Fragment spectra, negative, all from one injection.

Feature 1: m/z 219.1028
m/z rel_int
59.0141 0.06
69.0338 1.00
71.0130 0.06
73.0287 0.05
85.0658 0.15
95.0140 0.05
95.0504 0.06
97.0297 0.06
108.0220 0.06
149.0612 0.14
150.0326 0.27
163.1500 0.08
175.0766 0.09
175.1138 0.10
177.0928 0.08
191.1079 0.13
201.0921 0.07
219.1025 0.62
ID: Likely formula C13H16O3 ([M-H]-, ion C13H15O3-). (p = 0.87) The spectrum may be mixed. tR 0.4 min. Energy setting: 28.
Peak formulas, by exact mass: 219.1025 = precursor; 201.0921 = C13H13O2- (loss of H2O); 191.1079 = C12H15O2- (loss of CO); 177.0928 = C11H13O2- (loss of C2H2O); 175.1138 = C12H15O- (loss of CO2); 175.0766 = C11H11O2- (loss of C2H4O); 150.0326 = C8H6O3-•; 149.0612 = C9H9O2- (loss of C4H6O); 97.0297 = C5H5O2-; 95.0504 = C6H7O-; 95.0140 = C5H3O2-; 85.0658 = C5H9O-; 73.0287 = C3H5O2-; 71.0130 = C3H3O2-; 69.0338 = C4H5O-; 59.0141 = C2H3O2-
Ranked candidates for C13H16O3 [M-H]-: C1=CCC2(CC1)COC(c1ccco1)OC2 (0.10); not listed (0.90)

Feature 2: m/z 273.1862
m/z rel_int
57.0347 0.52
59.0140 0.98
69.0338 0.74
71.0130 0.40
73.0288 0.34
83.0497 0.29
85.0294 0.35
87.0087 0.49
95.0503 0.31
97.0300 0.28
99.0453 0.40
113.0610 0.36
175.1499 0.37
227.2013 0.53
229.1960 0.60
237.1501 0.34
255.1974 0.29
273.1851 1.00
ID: Tentative composition C18H25O2-. (p = 0.81) The spectrum may be mixed. tR 0.4 min. Energy setting: 28.
Peak formulas, by exact mass: 273.1851 = precursor; 229.1960 = C17H25- (loss of CO2); 175.1499 = C13H19- (loss of C5H6O2); 113.0610 = C6H9O2-; 99.0453 = C5H7O2-; 97.0300 = C5H5O2-; 95.0503 = C6H7O-; 85.0294 = C4H5O2-; 83.0497 = C5H7O-; 73.0288 = C3H5O2-; 71.0130 = C3H3O2-; 69.0338 = C4H5O-; 59.0140 = C2H3O2-; 57.0347 = C3H5O-

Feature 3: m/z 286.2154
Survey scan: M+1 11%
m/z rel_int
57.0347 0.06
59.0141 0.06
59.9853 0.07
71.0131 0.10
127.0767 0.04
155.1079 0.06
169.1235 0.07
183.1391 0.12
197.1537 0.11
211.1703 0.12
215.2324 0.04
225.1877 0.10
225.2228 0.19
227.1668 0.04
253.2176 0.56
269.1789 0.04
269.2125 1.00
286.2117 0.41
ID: Likely magnesium adduct ion: MgC18H30O-. (p = 0.59). tR 0.4 min. Energy setting: 28.

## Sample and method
Organism: Mus musculus
MS platform: Thermo Q Exactive HF hybrid Orbitrap
Preparation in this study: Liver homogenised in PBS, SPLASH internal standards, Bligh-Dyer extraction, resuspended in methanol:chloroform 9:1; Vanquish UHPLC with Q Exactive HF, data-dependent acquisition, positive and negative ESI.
Medium: standard chow diet
Material: liver
Data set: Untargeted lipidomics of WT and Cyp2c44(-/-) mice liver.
